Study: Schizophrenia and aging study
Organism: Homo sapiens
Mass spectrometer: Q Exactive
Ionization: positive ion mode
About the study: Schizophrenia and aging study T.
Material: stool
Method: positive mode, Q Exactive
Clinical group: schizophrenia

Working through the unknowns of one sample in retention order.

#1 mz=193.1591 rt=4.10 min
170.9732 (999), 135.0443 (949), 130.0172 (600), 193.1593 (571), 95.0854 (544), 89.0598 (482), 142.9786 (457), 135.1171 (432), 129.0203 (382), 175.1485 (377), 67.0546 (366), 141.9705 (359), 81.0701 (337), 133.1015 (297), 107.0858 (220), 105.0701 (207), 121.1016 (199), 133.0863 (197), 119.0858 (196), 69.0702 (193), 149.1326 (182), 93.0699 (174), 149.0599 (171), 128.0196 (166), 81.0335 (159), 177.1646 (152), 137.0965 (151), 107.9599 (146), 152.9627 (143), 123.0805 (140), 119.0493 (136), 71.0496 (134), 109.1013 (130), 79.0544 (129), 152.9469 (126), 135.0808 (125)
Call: Ion formula C13H21O+; adduct and structure open.

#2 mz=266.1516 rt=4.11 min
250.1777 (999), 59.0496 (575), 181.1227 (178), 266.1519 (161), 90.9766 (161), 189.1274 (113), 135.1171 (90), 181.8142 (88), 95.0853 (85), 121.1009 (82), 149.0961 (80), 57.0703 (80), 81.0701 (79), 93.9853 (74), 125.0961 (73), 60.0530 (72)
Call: Ion formula C13H25KNO2+; adduct and structure open. This ion alone may not settle the call. Much of the strong signal is not assigned to this ion.

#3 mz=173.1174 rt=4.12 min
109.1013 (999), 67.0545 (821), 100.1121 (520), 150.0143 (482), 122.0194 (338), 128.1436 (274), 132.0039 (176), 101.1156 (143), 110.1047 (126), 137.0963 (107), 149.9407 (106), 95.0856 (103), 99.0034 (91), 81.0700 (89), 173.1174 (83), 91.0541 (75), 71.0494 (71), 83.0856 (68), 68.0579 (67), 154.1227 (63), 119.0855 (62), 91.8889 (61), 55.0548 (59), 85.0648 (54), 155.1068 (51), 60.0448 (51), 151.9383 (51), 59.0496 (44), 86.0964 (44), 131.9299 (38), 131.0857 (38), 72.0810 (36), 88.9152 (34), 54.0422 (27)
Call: Likely formula C9H16O3 ([M+H]+, ion C9H17O3+). Much of the strong signal is not assigned to this ion.

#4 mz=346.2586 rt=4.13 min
211.1331 (999), 173.1174 (593, C9H17O3+), 293.2110 (576, C18H29O3+ (2 H2O + NH3 lost)), 155.1068 (416, C9H15O2+), 295.2271 (401), 193.1228 (392), 109.1013 (333, C8H13+), 157.1224 (280, C9H17O2+), 83.0856 (222, C6H11+), 277.2163 (193), 139.1120 (187, C9H15O+), 311.2214 (175, C18H31O4+ (H2O + NH3 lost)), 125.0964 (174, C8H13O+), 81.0336 (162, C5H5O+), 212.1364 (157), 95.0855 (151, C7H11+), 81.0700 (150, C6H9+), 93.0699 (148, C7H9+), 163.1118 (147, C11H15O+), 189.1124 (143, C9H17O4+), 67.0545 (135, C5H7+), 97.1012 (135, C7H13+), 121.1013 (134, C9H13+), 294.2148 (133), 99.0804 (114, C6H11O+), 113.0961 (112, C7H13O+), 107.0856 (111, C8H11+), 71.0858 (107, C5H11+), 275.2000 (106, C18H27O2+ (H9NO3 lost)), 185.1177 (100, C10H17O3+), 80.9480 (99), 151.1118 (98, C10H15O+), 95.0490 (98, C6H7O+), 85.1012 (98, C6H13+), 147.1170 (90, C11H15+), 55.0548 (83, C4H7+)
Call: Likely formula C18H32O5 ([M+NH4]+, ion C18H36NO5+). (p = 0.97)

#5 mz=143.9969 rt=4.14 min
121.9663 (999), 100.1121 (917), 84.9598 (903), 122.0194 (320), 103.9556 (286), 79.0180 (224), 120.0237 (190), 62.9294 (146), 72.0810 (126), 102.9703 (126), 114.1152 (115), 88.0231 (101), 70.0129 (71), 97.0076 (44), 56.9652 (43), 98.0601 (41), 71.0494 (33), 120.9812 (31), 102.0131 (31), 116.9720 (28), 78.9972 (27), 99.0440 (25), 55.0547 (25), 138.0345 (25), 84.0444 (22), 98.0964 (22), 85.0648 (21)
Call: Low-mass fragments fit 79.0180 C5H3O+.

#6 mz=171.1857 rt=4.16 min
100.1121 (999, C6H14N+ (C4H9N lost)), 150.0143 (236), 142.1467 (194), 109.1013 (192), 89.0710 (181), 122.0195 (154), 67.0545 (134, C5H7+), 88.9526 (118), 148.9772 (108), 72.0446 (95), 154.1229 (91), 130.9667 (80), 171.1858 (80, precursor), 128.1435 (79, C8H18N+ (C2H5N lost)), 83.0856 (79, C6H11+ (C4H12N2 lost)), 132.0038 (76), 113.1074 (73, C6H13N2+ (C4H10 lost)), 148.0190 (65), 72.0812 (62, C4H10N+ (C6H13N lost)), 101.1157 (62), 111.0808 (53), 125.0964 (45), 55.0548 (44, C4H7+), 137.0966 (43), 130.0084 (40), 93.0700 (39), 97.0079 (36), 106.9635 (34), 149.9410 (30), 107.0856 (29), 148.0279 (28), 120.0327 (27), 89.9400 (23), 69.0704 (23), 71.0496 (22), 120.0239 (22)
Call: Likely formula C10H22N2 ([M+H]+, ion C10H23N2+). (p = 0.84).
Candidates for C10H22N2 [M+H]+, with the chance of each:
- N,N,N',N'-tetraethylethene-1,2-diamine, CCN(C=CN(CC)CC)CC 0.16
- not listed 0.84

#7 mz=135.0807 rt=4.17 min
107.0857 (999, C8H11+ (CO lost)), 91.0543 (245, C7H7+ (C2H4O lost)), 135.0807 (119, precursor), 108.0890 (116), 109.0650 (83, C7H9O+ (C2H2 lost)), 105.0700 (68, C8H9+ (CH2O lost)), 79.0544 (45, C6H7+ (C3H4O lost)), 93.0701 (29), 97.0076 (26), 60.9531 (25), 73.0650 (22), 94.0401 (22), 107.0494 (21), 57.9341 (21), 62.9822 (21), 74.0950 (20)
Call: Likely formula C9H10O ([M+H]+, ion C9H11O+). Class: Benzene and substituted derivatives. (p = 0.88).
Candidates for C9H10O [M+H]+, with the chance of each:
- 3,4-Dimethylbenzaldehyde, Cc1ccc(C=O)cc1C 0.15
- 2,4-Dimethylbenzaldehyde, Cc1ccc(C=O)c(C)c1 0.07
- 3,5-Dimethylbenzaldehyde, Cc1cc(C)cc(C=O)c1 0.04
- not listed 0.74

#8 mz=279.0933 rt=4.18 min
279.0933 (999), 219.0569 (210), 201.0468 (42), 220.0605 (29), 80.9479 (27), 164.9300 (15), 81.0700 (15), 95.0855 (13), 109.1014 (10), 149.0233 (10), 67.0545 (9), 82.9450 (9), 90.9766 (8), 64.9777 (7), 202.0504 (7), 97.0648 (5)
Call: Tentative composition C18H16OP+.

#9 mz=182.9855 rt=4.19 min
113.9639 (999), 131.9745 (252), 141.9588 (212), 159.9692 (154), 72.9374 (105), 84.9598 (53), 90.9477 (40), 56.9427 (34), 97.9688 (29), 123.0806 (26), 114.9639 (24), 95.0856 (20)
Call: Reads as inorganic or metal-containing ion. (p = 0.80)

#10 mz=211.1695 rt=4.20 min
149.0599 (999), 95.0856 (561, C7H11+), 105.0336 (531), 81.0701 (322, C6H9+), 83.0856 (255, C6H11+), 109.1014 (254, C8H13+), 67.0545 (249, C5H7+), 175.1480 (245, C13H19+ (2 H2O lost)), 80.9480 (236), 133.1015 (209, C10H13+ (C3H10O2 lost)), 93.0700 (209, C7H9+), 88.0757 (202), 69.0702 (191, C5H9+), 119.0857 (156), 135.1172 (147, C10H15+ (C3H8O2 lost)), 107.0856 (140, C8H11+), 55.0547 (139, C4H7+), 105.0700 (125, C8H9+), 109.0650 (119, C7H9O+), 82.9449 (113), 91.0542 (109, C7H7+), 150.0630 (108), 147.1170 (103, C11H15+ (C2H8O2 lost)), 153.0912 (102, C9H13O2+ (C4H10 lost)), 151.1482 (97, C11H19+ (C2H4O2 lost)), 71.0493 (92, C4H7O+), 99.0805 (90, C6H11O+), 193.1593 (85, C13H21O+ (H2O lost)), 111.0806 (84, C7H11O+), 95.0492 (83, C6H7O+), 83.0218 (79), 123.0806 (79, C8H11O+ (C5H12O lost)), 121.1010 (76, C9H13+ (C4H10O2 lost)), 97.0649 (73, C6H9O+), 71.0859 (70, C5H11+), 99.0440 (68, C5H7O2+)
Call: Likely formula C13H22O2 ([M+H]+, ion C13H23O2+). (p = 0.85)

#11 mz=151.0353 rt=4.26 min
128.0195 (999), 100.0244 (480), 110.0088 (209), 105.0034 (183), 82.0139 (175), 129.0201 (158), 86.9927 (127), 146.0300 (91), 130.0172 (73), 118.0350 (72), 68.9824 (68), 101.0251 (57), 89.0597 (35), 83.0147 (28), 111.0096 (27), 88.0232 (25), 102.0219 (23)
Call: Likely magnesium adduct ion: MgC5H7N2O2+. (p = 0.79)

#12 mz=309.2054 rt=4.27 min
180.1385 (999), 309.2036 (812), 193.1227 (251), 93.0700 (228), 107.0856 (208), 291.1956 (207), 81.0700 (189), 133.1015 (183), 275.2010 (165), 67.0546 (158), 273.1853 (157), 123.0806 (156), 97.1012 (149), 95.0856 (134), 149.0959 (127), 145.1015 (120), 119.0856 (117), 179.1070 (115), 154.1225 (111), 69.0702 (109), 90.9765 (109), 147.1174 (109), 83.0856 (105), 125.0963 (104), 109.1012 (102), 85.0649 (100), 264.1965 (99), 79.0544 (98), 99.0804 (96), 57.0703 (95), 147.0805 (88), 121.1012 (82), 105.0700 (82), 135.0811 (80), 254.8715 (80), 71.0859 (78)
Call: Mass differences fit H2O to 291.1956, 2 H2O to 273.1853. Low-mass fragments fit 149.0959 C10H13O+, 147.1174 C11H15+, 145.1015 C11H13+, 135.0811 C9H11O+, 133.1015 C10H13+, 125.0963 C8H13O+, 123.0806 C8H11O+, 121.1012 C9H13+, 119.0856 C9H11+, 109.1012 C8H13+, 107.0856 C8H11+, 105.0700 C8H9+, 99.0804 C6H11O+, 97.1012 C7H13+, 95.0856 C7H11+, 93.0700 C7H9+, 85.0649 C5H9O+, 83.0856 C6H11+, 81.0700 C6H9+, 79.0544 C6H7+, 71.0859 C5H11+, 69.0702 C5H9+, 67.0546 C5H7+, 57.0703 C4H9+.

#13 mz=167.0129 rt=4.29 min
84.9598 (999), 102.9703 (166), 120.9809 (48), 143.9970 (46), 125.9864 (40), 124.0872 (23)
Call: Reads as inorganic or metal-containing ion. (p = 0.80)

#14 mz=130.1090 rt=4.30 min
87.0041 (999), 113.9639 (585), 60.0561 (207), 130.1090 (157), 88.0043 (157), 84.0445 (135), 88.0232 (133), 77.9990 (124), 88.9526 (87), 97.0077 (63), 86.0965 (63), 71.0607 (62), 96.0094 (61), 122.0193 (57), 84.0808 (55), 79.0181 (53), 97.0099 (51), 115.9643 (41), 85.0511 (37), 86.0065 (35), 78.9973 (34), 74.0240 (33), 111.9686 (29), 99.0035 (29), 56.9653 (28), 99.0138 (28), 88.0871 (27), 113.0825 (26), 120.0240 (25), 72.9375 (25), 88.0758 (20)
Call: Likely formula C4H11N5 ([M+H]+, ion C4H12N5+). Much of the strong signal is not assigned to this ion.

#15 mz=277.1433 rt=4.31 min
80.9480 (999), 277.1434 (559, precursor), 81.0700 (491, C6H9+), 195.1174 (381, C15H15+ (CH6O4 lost)), 164.9303 (302), 93.0699 (290, C7H9+), 171.1382 (277), 109.1013 (276, C8H13+), 213.1275 (275, C15H17O+ (CH2O2 + H2O lost)), 135.1170 (264, C10H15+), 90.9767 (239), 95.0856 (214, C7H11+), 67.0546 (212, C5H7+), 97.0649 (202, C6H9O+), 157.0496 (194, C7H9O4+), 107.0856 (190, C8H11+), 57.0704 (164, C4H9+), 219.0567 (154), 260.1644 (148), 115.0757 (147, C6H11O2+), 121.1014 (144, C9H13+), 64.9777 (143), 154.1225 (137), 149.0237 (128, C8H5O3+), 177.1267 (127, C12H17O+), 147.1171 (120, C11H15+), 79.0544 (113, C6H7+), 123.1168 (112, C9H15+), 83.0857 (107, C6H11+), 69.0702 (106, C5H9+), 91.8876 (103), 82.9448 (96), 149.0965 (94, C10H13O+), 129.0700 (94, C10H9+), 91.0544 (93, C7H7+), 149.1325 (93, C11H17+)
Call: Tentative composition C16H21O4+. This spectrum alone may not be enough to confirm it. (p = 0.71)
